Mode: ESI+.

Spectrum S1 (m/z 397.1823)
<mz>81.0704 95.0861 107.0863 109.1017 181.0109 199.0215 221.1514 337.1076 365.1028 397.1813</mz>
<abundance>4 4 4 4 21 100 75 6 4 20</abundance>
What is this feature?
Mass differences fit C6H8O6 to 221.1514. Tentative formulas, best first: C18H30NaO8+, score 0.12. tR 457 s.

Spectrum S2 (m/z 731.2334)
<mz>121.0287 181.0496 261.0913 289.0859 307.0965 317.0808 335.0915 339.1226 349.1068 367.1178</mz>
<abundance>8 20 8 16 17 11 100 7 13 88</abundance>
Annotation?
Tentative formulas, best first: C39H39O14+, score 0.76. Top candidate: [M+H]+ of C39H38O14. Assuming C39H39O14+: assigned ions: 367.1178 C21H19O6+, 349.1068 C21H17O5+, 339.1226 C20H19O5+, 335.0915 C20H15O5+, 317.0808 C20H13O4+, 307.0965 C19H15O4+, 289.0859 C19H13O3+, 261.0913 C18H13O2+, 181.0496 C9H9O4+, 121.0287 C7H5O2+. tR 458 s.

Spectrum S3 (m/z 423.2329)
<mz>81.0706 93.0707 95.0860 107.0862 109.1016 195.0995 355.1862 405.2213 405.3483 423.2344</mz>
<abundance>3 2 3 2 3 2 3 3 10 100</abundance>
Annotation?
Low-mass fragments fit 109.1016 C8H13+, 107.0862 C8H11+, 95.0860 C7H11+, 93.0707 C7H9+, 81.0706 C6H9+. tR 458 s.

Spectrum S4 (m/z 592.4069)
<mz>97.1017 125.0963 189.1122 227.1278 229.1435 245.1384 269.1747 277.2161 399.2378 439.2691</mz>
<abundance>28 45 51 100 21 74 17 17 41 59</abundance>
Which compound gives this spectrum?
Likely formula C30H54O10 ([M+NH4]+, ion C30H58NO10+). Another ion of the same compound would help confirm this. Confidence 0.80. tR 459 s.
Assigned peaks: m/z 97.1017 C7H13+; m/z 125.0963 C8H13O+; m/z 189.1122 C9H17O4+; m/z 227.1278 C12H19O4+; m/z 229.1435 C12H21O4+; m/z 245.1384 C12H21O5+; m/z 269.1747 C15H25O4+; m/z 277.2161 C18H29O2+

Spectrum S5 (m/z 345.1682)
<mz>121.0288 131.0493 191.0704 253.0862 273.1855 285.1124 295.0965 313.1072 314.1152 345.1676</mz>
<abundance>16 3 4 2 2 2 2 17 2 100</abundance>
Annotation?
Likely formula C18H26O5 ([M+Na]+, ion C18H26NaO5+). Another ion of the same compound would help confirm this. Confidence 0.79. tR 460 s.
Assigned peaks: m/z 121.0288 C7H5O2+; m/z 131.0493 C9H7O+; m/z 191.0704 C11H11O3+; m/z 345.1676 C18H26NaO5+ precursor

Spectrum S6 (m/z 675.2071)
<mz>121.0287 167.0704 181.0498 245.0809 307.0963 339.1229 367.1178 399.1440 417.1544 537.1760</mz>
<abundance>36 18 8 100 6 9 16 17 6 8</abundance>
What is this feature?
Ion formula probably C36H35O13+. Confidence 0.61. tR 461 s.
Assigned peaks: m/z 121.0287 C7H5O2+; m/z 167.0704 C9H11O3+; m/z 181.0498 C9H9O4+; m/z 245.0809 C14H13O4+; m/z 307.0963 C19H15O4+; m/z 339.1229 C20H19O5+; m/z 367.1178 C21H19O6+; m/z 399.1440 C22H23O7+; m/z 417.1544 C22H25O8+; m/z 537.1760 C29H29O10+

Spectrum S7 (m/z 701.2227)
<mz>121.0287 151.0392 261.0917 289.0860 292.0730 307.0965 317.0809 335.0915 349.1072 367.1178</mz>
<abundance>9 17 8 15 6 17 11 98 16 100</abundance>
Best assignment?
Tentative formulas, best first: C38H37O13+, score 0.72. Top candidate: [M+H]+ of C38H36O13. Assuming C38H37O13+: peaks explained: 367.1178 C21H19O6+, 349.1072 C21H17O5+, 335.0915 C20H15O5+, 317.0809 C20H13O4+, 307.0965 C19H15O4+, 289.0860 C19H13O3+, 261.0917 C18H13O2+, 151.0392 C8H7O3+, 121.0287 C7H5O2+. tR 461 s.

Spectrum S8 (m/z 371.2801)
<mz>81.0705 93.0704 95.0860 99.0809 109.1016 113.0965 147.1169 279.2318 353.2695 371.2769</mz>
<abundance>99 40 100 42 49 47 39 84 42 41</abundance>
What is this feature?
Likely formula C21H38O5 ([M+H]+, ion C21H39O5+). Confidence 0.70. tR 462 s.
Assigned peaks: m/z 81.0705 C6H9+; m/z 93.0704 C7H9+; m/z 95.0860 C7H11+; m/z 99.0809 C6H11O+; m/z 109.1016 C8H13+; m/z 113.0965 C7H13O+; m/z 147.1169 C11H15+; m/z 279.2318 C18H31O2+; m/z 353.2695 C21H37O4+; m/z 371.2769 C21H39O5+ precursor

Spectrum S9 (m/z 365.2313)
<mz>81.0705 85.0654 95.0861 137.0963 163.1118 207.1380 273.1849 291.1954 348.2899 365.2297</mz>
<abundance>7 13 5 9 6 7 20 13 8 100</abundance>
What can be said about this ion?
Tentative formulas, best first: C21H33O5+, score 0.83. Assuming C21H33O5+: peaks explained: 291.1954 C18H27O3+, 273.1849 C18H25O2+, 207.1380 C13H19O2+, 163.1118 C11H15O+, 137.0963 C9H13O+, 95.0861 C7H11+, 85.0654 C5H9O+, 81.0705 C6H9+. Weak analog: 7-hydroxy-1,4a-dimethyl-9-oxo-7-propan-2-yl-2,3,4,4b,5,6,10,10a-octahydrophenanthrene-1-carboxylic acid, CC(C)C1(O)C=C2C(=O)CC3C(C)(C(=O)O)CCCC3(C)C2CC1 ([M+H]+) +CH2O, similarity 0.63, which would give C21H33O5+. tR 462 s.

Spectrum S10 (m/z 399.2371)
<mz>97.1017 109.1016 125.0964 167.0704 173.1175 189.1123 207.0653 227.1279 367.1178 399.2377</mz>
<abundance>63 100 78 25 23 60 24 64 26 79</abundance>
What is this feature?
Likely formula C21H34O7 ([M+H]+, ion C21H35O7+). Confidence 0.72. tR 466 s.
Assigned peaks: m/z 97.1017 C7H13+; m/z 109.1016 C8H13+; m/z 125.0964 C8H13O+; m/z 167.0704 C9H11O3+; m/z 173.1175 C9H17O3+; m/z 189.1123 C9H17O4+; m/z 207.0653 C11H11O4+; m/z 227.1279 C12H19O4+; m/z 399.2377 C21H35O7+ precursor

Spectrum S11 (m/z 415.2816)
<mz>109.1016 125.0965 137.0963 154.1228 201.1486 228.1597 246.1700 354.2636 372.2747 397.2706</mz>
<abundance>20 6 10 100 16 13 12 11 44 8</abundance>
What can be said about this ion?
Ion formula probably C24H40NaO4+. The call may need more than this one scan. Some main peaks are unassigned, so the spectrum may be mixed. tR 466 s.

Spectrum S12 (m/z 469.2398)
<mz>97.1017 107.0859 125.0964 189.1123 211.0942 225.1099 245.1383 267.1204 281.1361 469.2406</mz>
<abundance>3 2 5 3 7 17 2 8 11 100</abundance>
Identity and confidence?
Ion formula probably C22H38NaO9+. tR 468 s.
Assigned peaks: m/z 97.1017 C7H13+; m/z 107.0859 C8H11+; m/z 125.0964 C8H13O+; m/z 189.1123 C9H17O4+; m/z 211.0942 C9H16NaO4+; m/z 225.1099 C10H18NaO4+; m/z 245.1383 C12H21O5+; m/z 267.1204 C12H20NaO5+; m/z 281.1361 C13H22NaO5+; m/z 469.2406 C22H38NaO9+ precursor

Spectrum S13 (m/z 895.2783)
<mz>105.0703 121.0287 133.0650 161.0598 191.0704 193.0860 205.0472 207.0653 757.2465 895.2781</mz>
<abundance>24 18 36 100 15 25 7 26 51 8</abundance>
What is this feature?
Likely formula C46H48O17 ([M+Na]+, ion C46H48NaO17+). Confidence 0.85. tR 469 s.
Assigned peaks: m/z 105.0703 C8H9+; m/z 121.0287 C7H5O2+; m/z 133.0650 C9H9O+; m/z 161.0598 C10H9O2+; m/z 191.0704 C11H11O3+; m/z 193.0860 C11H13O3+; m/z 205.0472 C9H10NaO4+; m/z 207.0653 C11H11O4+; m/z 757.2465 C39H42NaO14+; m/z 895.2781 C46H48NaO17+ precursor

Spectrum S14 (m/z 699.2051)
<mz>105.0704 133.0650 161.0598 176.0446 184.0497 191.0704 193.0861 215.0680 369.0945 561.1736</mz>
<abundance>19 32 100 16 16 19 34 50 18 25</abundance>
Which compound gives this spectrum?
Tentatively COc1cc(C(O)C(COC(=O)c2ccc(O)cc2)Oc2c(OC)cc(C=CCOC(=O)c3ccc(O)cc3)cc2OC)cc(OC)c1O or a related isomer (C36H36O13, [M+Na]+). Class: Furanoid lignans. Confidence 0.51. tR 469 s.
Candidates for C36H36O13 [M+Na]+, with the chance of each: COc1cc(C(O)C(COC(=O)c2ccc(O)cc2)Oc2c(OC)cc(C=CCOC(=O)c3ccc(O)cc3)cc2OC)cc(OC)c1O 0.25; Quiquelignan f, COc1ccc(C(O)C(COC(=O)c2ccc(O)cc2)Oc2c(OC)cc(C=CCOC(=O)c3ccc(O)cc3)cc2OC)c(OC)c1O 0.10; something else 0.65
Assigned peaks: m/z 105.0704 C8H9+; m/z 133.0650 C9H9O+; m/z 161.0598 C10H9O2+; m/z 176.0446 C8H9NaO3+•; m/z 184.0497 C10H9NaO2+•; m/z 191.0704 C11H11O3+; m/z 193.0861 C11H13O3+; m/z 215.0680 C11H12NaO3+; m/z 369.0945 C18H18NaO7+; m/z 561.1736 C29H30NaO10+

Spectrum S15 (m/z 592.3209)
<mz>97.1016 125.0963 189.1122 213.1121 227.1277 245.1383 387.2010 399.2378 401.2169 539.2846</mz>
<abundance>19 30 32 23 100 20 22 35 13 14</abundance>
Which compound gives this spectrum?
Low-mass fragments fit 125.0963 C8H13O+, 97.1016 C7H13+. tR 471 s.

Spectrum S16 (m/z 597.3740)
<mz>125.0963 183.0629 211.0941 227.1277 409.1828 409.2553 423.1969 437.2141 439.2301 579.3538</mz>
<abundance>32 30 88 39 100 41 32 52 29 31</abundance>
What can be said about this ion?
Low-mass fragments fit 125.0963 C8H13O+. tR 471 s.

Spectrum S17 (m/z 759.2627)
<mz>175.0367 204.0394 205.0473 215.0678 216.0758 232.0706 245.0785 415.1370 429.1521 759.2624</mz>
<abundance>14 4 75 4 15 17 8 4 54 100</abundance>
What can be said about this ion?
Tentative formulas, best first: C34H48O17P+, score 0.27; C39H44NaO14+, score 0.16. tR 473 s.

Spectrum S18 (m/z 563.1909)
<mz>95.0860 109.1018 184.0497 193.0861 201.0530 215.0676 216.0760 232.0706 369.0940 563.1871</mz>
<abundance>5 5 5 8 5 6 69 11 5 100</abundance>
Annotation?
Low-mass fragments fit 109.1018 C8H13+, 95.0860 C7H11+. Tentative formulas, best first: C29H32NaO10+, score 0.08. tR 474 s.

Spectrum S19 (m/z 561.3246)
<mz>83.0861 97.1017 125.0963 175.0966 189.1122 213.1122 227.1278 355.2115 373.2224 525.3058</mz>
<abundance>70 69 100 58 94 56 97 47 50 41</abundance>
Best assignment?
Ion formula probably C28H49O11+. tR 476 s.
Assigned peaks: m/z 83.0861 C6H11+; m/z 97.1017 C7H13+; m/z 125.0963 C8H13O+; m/z 175.0966 C8H15O4+; m/z 189.1122 C9H17O4+; m/z 213.1122 C11H17O4+; m/z 227.1278 C12H19O4+; m/z 355.2115 C19H31O6+; m/z 373.2224 C19H33O7+; m/z 525.3058 C28H45O9+

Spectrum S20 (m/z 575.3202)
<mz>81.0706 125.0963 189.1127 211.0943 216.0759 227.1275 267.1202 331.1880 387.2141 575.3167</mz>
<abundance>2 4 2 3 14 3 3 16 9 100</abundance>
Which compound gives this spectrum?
Low-mass fragments fit 125.0963 C8H13O+, 81.0706 C6H9+. tR 478 s.

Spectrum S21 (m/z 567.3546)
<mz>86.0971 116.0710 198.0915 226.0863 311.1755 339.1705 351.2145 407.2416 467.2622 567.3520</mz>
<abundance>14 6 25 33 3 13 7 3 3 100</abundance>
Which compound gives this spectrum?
Low-mass fragments fit 116.0710 C5H10NO2+, 86.0971 C5H12N+. Possible markers: 86.0971 (leucine or isoleucine immonium). tR 478 s.

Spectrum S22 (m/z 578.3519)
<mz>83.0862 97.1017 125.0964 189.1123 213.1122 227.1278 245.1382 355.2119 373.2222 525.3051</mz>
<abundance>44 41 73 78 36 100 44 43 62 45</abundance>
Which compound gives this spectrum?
Ion formula probably C28H52NO11+. tR 479 s.
Assigned peaks: m/z 83.0862 C6H11+; m/z 97.1017 C7H13+; m/z 125.0964 C8H13O+; m/z 189.1123 C9H17O4+; m/z 213.1122 C11H17O4+; m/z 227.1278 C12H19O4+; m/z 245.1382 C12H21O5+; m/z 355.2119 C19H31O6+; m/z 373.2222 C19H33O7+; m/z 525.3051 C28H45O9+

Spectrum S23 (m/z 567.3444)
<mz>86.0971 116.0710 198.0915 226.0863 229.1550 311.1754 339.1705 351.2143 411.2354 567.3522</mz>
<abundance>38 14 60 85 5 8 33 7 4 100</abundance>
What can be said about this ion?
Low-mass fragments fit 116.0710 C5H10NO2+, 86.0971 C5H12N+. Possible markers: 86.0971 (leucine or isoleucine immonium). tR 479 s.

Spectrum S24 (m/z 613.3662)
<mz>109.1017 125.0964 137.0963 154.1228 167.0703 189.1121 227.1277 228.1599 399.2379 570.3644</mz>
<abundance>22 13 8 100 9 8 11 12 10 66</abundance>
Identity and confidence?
Low-mass fragments fit 154.1228 C9H16NO+, 137.0963 C9H13O+, 125.0964 C8H13O+, 109.1017 C8H13+. tR 480 s.

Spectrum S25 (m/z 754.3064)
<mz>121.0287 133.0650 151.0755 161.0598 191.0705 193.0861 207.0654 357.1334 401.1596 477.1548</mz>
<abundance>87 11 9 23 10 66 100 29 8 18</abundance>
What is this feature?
Tentative formulas, best first: C39H48NO14+, score 0.36. tR 481 s.

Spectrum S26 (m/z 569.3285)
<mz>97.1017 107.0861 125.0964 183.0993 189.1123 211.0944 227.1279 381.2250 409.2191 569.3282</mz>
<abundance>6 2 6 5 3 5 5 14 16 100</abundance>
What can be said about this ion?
Ion formula probably C28H50NaO10+. tR 483 s.
Assigned peaks: m/z 97.1017 C7H13+; m/z 107.0861 C8H11+; m/z 125.0964 C8H13O+; m/z 183.0993 C8H16NaO3+; m/z 189.1123 C9H17O4+; m/z 211.0944 C9H16NaO4+; m/z 227.1279 C12H19O4+; m/z 381.2250 C19H34NaO6+; m/z 409.2191 C20H34NaO7+; m/z 569.3282 C28H50NaO10+ precursor

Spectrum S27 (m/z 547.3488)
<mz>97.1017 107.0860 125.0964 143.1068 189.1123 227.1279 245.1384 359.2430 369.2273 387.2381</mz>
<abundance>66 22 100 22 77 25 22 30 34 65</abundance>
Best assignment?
Likely formula C28H50O10 ([M+H]+, ion C28H51O10+). Confidence 0.84. tR 483 s.
Assigned peaks: m/z 97.1017 C7H13+; m/z 107.0860 C8H11+; m/z 125.0964 C8H13O+; m/z 143.1068 C8H15O2+; m/z 189.1123 C9H17O4+; m/z 227.1279 C12H19O4+; m/z 245.1384 C12H21O5+; m/z 359.2430 C19H35O6+; m/z 369.2273 C20H33O6+; m/z 387.2381 C20H35O7+

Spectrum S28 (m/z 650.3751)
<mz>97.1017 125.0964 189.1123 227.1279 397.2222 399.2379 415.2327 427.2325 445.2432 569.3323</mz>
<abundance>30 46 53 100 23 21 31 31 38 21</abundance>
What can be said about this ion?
Ion formula probably C31H56NO13+. tR 483 s.
Assigned peaks: m/z 97.1017 C7H13+; m/z 125.0964 C8H13O+; m/z 189.1123 C9H17O4+; m/z 227.1279 C12H19O4+; m/z 397.2222 C21H33O7+; m/z 399.2379 C21H35O7+; m/z 415.2327 C21H35O8+; m/z 427.2325 C22H35O8+; m/z 445.2432 C22H37O9+; m/z 569.3323 C30H49O10+

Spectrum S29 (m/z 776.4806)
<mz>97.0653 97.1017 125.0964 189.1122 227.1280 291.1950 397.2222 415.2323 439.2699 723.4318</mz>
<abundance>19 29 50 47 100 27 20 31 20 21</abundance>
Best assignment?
Likely formula C39H66O14 ([M+NH4]+, ion C39H70NO14+). Confidence 0.73. tR 484 s.
Assigned peaks: m/z 97.0653 C6H9O+; m/z 97.1017 C7H13+; m/z 125.0964 C8H13O+; m/z 189.1122 C9H17O4+; m/z 227.1280 C12H19O4+; m/z 291.1950 C18H27O3+; m/z 397.2222 C21H33O7+; m/z 415.2323 C21H35O8+; m/z 439.2699 C24H39O7+; m/z 723.4318 C39H63O12+

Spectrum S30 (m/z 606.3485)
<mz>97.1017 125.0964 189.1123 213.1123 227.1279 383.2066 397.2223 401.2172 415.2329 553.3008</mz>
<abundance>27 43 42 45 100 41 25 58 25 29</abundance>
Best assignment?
Ion formula probably C29H52NO12+. tR 490 s.
Assigned peaks: m/z 97.1017 C7H13+; m/z 125.0964 C8H13O+; m/z 189.1123 C9H17O4+; m/z 213.1123 C11H17O4+; m/z 227.1279 C12H19O4+; m/z 383.2066 C20H31O7+; m/z 397.2223 C21H33O7+; m/z 401.2172 C20H33O8+; m/z 415.2329 C21H35O8+; m/z 553.3008 C29H45O10+

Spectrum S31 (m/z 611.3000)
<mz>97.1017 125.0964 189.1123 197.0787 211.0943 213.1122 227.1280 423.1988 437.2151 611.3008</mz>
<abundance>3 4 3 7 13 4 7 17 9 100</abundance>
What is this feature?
Low-mass fragments fit 125.0964 C8H13O+, 97.1017 C7H13+. tR 491 s.

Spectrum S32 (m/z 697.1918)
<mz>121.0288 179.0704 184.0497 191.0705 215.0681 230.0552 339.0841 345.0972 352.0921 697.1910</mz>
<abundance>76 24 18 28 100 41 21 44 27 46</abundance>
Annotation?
Tentatively COc1cc(C(=O)C(COC(=O)c2ccc(O)cc2)Oc2c(OC)cc(C=CCOC(=O)c3ccc(O)cc3)cc2OC)cc(OC)c1O or a related isomer (C36H34O13, [M+Na]+). Class: Organooxygen compounds. Confidence 0.52. tR 491 s.
Candidates for C36H34O13 [M+Na]+, with the chance of each: COc1cc(C(=O)C(COC(=O)c2ccc(O)cc2)Oc2c(OC)cc(C=CCOC(=O)c3ccc(O)cc3)cc2OC)cc(OC)c1O 0.38; COc1ccc(C(=O)C(COC(=O)c2ccc(O)cc2)Oc2c(OC)cc(C=CCOC(=O)c3ccc(O)cc3)cc2OC)c(OC)c1O 0.22; something else 0.40
Assigned peaks: m/z 121.0288 C7H5O2+; m/z 179.0704 C10H11O3+; m/z 184.0497 C10H9NaO2+•; m/z 191.0705 C11H11O3+; m/z 215.0681 C11H12NaO3+; m/z 230.0552 C11H11NaO4+•; m/z 339.0841 C17H16NaO6+; m/z 345.0972 C18H17O7+; m/z 352.0921 C18H17NaO6+•; m/z 697.1910 C36H34NaO13+ precursor

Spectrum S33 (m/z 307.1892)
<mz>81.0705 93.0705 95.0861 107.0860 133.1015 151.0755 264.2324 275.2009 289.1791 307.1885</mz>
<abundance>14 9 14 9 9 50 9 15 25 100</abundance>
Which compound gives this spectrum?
Mass differences fit H2O to 289.1791. Low-mass fragments fit 133.1015 C10H13+, 107.0860 C8H11+, 95.0861 C7H11+, 93.0705 C7H9+, 81.0705 C6H9+. tR 492 s.

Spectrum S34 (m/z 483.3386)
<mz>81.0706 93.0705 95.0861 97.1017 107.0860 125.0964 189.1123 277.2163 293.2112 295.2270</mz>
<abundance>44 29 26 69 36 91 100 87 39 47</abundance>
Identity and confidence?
Low-mass fragments fit 125.0964 C8H13O+, 107.0860 C8H11+, 97.1017 C7H13+, 95.0861 C7H11+, 93.0705 C7H9+, 81.0706 C6H9+. tR 494 s.

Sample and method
Species: Mus musculus
Instrument: Q Exactive
Preparation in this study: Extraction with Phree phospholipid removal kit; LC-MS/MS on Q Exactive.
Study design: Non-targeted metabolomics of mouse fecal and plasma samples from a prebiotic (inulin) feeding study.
Treatment: inulin prebiotic
Extract: Phree phospholipid removal kit
Study: Plasma and Fecal Samples
Tags: metabolomics, plasma
